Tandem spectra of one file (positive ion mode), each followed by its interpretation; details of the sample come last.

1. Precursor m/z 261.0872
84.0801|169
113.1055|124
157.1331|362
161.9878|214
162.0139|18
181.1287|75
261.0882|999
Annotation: Tentatively 4-(2-Hydroxyethyl)-1-piperazineethanesulfonic acid, O=S(=O)(O)CCN1CCN(CCO)CC1 (C8H18N2O4S, [M+Na]+). Likely class: Diazinanes. It comes off at 1.1 min.
Chance of each structure for C8H18N2O4S [M+Na]+: 4-(2-Hydroxyethyl)-1-piperazineethanesulfonic acid, O=S(=O)(O)CCN1CCN(CCO)CC1: 0.62 | other: 0.38
Peak formulas, by exact mass: 84.0801 C5H10N+ | 157.1331 C8H17N2O+ | 261.0882 C8H18N2NaO4S+ precursor

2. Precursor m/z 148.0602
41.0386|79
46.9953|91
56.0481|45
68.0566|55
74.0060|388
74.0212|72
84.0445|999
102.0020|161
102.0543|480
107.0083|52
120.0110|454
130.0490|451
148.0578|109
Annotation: [M+H]+ of C5H9NO4, probably glutamic acid, NC(CCC(=O)O)C(=O)O. Likely class: Carboxylic acids and derivatives. It comes off at 1.1 min.
Chance of each structure for C5H9NO4 [M+H]+: glutamic acid, NC(CCC(=O)O)C(=O)O: 0.80 | 2-hydroxyglutaramic acid, NC(=O)CCC(O)C(=O)O: 0.04 | other: 0.16
Peak formulas, by exact mass: 41.0386 C3H5+ | 84.0445 C4H6NO+ (CH2O2 + H2O lost) | 102.0543 C4H8NO2+ (CH2O2 lost) | 130.0490 C5H8NO3+ (H2O lost)

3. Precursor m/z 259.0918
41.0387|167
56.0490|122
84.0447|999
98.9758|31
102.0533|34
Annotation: Ion formula probably C10H15N2O6+. Likely class: Carboxylic acids and derivatives. It comes off at 1.4 min.
Peak formulas, by exact mass: 41.0387 C3H5+ | 56.0490 C3H6N+ | 84.0447 C4H6NO+

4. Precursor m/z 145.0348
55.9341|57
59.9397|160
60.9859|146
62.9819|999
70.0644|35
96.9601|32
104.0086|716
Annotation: Reads as inorganic or metal-containing ion. A better scan would help confirm this. It comes off at 2.0 min.

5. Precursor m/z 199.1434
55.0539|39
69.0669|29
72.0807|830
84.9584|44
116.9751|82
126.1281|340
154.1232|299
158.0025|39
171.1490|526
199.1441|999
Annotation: [M+H]+ of C10H18N2O2; a weak lead is 3,6-Diisopropylpiperazine-2,5-dione, CC(C)C1NC(=O)C(C(C)C)NC1=O or something close to it. Likely class: Carboxylic acids and derivatives. It comes off at 2.4 min.
Chance of each structure for C10H18N2O2 [M+H]+: 3,6-Diisopropylpiperazine-2,5-dione, CC(C)C1NC(=O)C(C(C)C)NC1=O: 0.51 | other: 0.49
Peak formulas, by exact mass: 55.0539 C4H7+ | 72.0807 C4H10N+ | 126.1281 C8H16N+ (C2H3NO2 lost) | 154.1232 C9H16NO+ (CH3NO lost) | 171.1490 C9H19N2O+ (CO lost) | 199.1441 C10H19N2O2+ precursor

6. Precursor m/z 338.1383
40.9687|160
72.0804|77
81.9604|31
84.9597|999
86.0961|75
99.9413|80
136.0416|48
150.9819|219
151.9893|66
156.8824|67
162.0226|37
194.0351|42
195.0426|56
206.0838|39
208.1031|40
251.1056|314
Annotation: Fragments with one fitting formula: 86.0961 C5H12N+, 72.0804 C4H10N+. It comes off at 2.8 min.

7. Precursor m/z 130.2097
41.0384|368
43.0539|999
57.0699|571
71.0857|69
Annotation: No annotation. It comes off at 3.1 min.

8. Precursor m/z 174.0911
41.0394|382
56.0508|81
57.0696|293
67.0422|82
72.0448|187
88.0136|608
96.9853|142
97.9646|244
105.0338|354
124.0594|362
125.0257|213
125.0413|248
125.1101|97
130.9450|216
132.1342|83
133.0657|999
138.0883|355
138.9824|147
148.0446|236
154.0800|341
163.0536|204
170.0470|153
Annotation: Ion formula probably C11H12NO+. Much of the strong signal is not assigned to this ion. It comes off at 3.1 min.

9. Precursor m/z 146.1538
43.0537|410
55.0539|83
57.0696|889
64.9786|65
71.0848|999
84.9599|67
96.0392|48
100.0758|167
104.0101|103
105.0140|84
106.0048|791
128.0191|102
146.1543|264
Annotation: Ion formula probably C8H20NO+. A better scan would help confirm this. It comes off at 4.3 min.
Peak formulas, by exact mass: 43.0537 C3H7+ | 55.0539 C4H7+ (C4H13NO lost) | 57.0696 C4H9+ (C4H11NO lost) | 71.0848 C5H11+ (C3H9NO lost) | 146.1543 C8H20NO+ precursor

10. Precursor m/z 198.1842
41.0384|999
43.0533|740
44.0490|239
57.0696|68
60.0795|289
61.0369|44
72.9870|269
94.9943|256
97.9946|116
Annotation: Likely formula C12H23NO ([M+H]+, ion C12H24NO+). It comes off at 4.4 min.
Peak formulas, by exact mass: 41.0384 C3H5+ | 43.0533 C3H7+ | 44.0490 C2H6N+ | 57.0696 C4H9+

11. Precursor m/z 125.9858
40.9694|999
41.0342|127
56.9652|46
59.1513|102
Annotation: Reads as inorganic or metal-containing ion. A better scan would help confirm this. It comes off at 4.9 min.

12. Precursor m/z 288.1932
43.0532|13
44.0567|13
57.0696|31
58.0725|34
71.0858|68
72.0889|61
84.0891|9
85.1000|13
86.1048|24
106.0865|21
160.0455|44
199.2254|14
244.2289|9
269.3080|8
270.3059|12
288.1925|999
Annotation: Composition C16H27NNaO2+; not identified further. Another ion of the same compound would help confirm this. It comes off at 5.3 min.

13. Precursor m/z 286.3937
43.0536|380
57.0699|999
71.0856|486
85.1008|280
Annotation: Fragments with one fitting formula: 85.1008 C6H13+, 71.0856 C5H11+, 57.0699 C4H9+, 43.0536 C3H7+. It comes off at 5.4 min.

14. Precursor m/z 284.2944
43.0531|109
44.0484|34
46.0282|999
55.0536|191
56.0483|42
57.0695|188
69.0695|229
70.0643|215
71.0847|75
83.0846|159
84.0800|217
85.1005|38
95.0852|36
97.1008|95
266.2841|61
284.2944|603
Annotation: Ion formula probably C18H38NO+. A better scan would help confirm this. It comes off at 6.7 min.
Chance of each structure for C18H37NO [M+H]+: Dodecanamide, N-hexyl-, CCCCCCCCCCCC(=O)NCCCCCC: 0.30 | N-hexadecylacetamide, CCCCCCCCCCCCCCCCNC(C)=O: 0.03 | other: 0.67
Peak formulas, by exact mass: 43.0531 C3H7+ | 46.0282 CH4NO+ | 55.0536 C4H7+ | 57.0695 C4H9+ | 69.0695 C5H9+ | 70.0643 C4H8N+ | 71.0847 C5H11+ | 83.0846 C6H11+ | 84.0800 C5H10N+ | 97.1008 C7H13+ | 266.2841 C18H36N+ (H2O lost) | 284.2944 C18H38NO+ precursor

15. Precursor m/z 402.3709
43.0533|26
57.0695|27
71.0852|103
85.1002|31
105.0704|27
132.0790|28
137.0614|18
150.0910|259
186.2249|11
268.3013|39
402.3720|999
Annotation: Ion formula probably C27H48NO+. It comes off at 7.1 min.
Peak formulas, by exact mass: 43.0533 C3H7+ | 57.0695 C4H9+ | 71.0852 C5H11+ | 85.1002 C6H13+ | 105.0704 C8H9+ | 150.0910 C9H12NO+ | 268.3013 C18H38N+ | 402.3720 C27H48NO+ precursor

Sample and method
Species: Phaeobacter piscinae
Acquired on: 6540 Q-TOF LC/MS
Preparation in this study: Cultures grown stagnant in IOCG medium at 25 C in 6-well plates, extracted, analysed by LC-MS/MS on an Agilent 6540 Q-TOF; five biological replicates per group.
This injection: time: 17 h; genome: PRJNA266107; strain: S26
Project: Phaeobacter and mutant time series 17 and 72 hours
